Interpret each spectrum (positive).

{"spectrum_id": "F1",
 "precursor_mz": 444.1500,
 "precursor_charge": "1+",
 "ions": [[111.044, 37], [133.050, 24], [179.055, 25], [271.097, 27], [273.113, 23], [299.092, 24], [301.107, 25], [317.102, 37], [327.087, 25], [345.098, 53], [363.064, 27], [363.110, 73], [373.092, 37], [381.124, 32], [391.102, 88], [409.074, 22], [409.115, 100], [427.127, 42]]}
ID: Ion C19H26NO11+, likely [M+NH4]+ of C19H22O11; structure open. It comes off at 2.0 min.
Annotated peaks: 111.044 C6H7O2+ | 133.050 C5H9O4+ | 179.055 C6H11O6+ | 271.097 C16H15O4+ loss of C3H11NO7 | 273.113 C16H17O4+ loss of C3H9NO7 | 299.092 C17H15O5+ loss of C2H11NO6 | 301.107 C17H17O5+ loss of C2H9NO6 | 317.102 C17H17O6+ loss of C2H9NO5 | 327.087 C18H15O6+ loss of CH11NO5 | 345.098 C18H17O7+ loss of CH9NO4 | 373.092 C19H17O8+ loss of H9NO3 | 391.102 C19H19O9+ loss of 2 H2O + NH3

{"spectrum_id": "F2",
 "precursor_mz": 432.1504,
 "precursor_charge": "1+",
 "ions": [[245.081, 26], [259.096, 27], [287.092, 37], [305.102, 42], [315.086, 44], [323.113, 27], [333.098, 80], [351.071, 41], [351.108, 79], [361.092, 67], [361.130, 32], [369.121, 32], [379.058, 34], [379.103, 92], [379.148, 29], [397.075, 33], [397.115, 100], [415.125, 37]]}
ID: Ion formula C18H26NO11+; adduct and structure open. It comes off at 2.0 min.
Annotated peaks: 259.096 C15H15O4+ loss of C3H11NO7 | 287.092 C16H15O5+ loss of C2H11NO6 | 305.102 C16H17O6+ loss of C2H9NO5 | 315.086 C17H15O6+ loss of CH11NO5 | 323.113 C16H19O7+ loss of C2H7NO4 | 333.098 C17H17O7+ loss of CH9NO4 | 351.071 C16H15O9+ loss of C2H11NO2 | 351.108 C17H19O8+ loss of CH7NO3 | 361.092 C18H17O8+ loss of H9NO3 | 379.103 C18H19O9+ loss of 2 H2O + NH3 | 379.148 C15H25NO10+• | 415.125 C18H23O11+ loss of NH3

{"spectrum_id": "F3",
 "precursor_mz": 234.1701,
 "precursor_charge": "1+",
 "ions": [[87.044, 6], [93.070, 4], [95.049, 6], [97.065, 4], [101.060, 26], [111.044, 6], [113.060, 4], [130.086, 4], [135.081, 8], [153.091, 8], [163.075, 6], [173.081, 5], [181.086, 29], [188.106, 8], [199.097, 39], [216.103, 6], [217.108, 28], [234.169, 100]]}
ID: Ion formula C11H24NO4+; adduct and structure open. A better scan would help confirm this. It comes off at 2.1 min.

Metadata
Source given for the study: environmental samples
Mass spectrometer: Q Exactive
Study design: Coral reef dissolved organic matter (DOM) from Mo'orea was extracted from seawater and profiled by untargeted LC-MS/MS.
Setting: coral reef, Mo'orea
Material: seawater DOM (PPL extract)
Method: Q Exactive LC-MS/MS, PPL extract
Data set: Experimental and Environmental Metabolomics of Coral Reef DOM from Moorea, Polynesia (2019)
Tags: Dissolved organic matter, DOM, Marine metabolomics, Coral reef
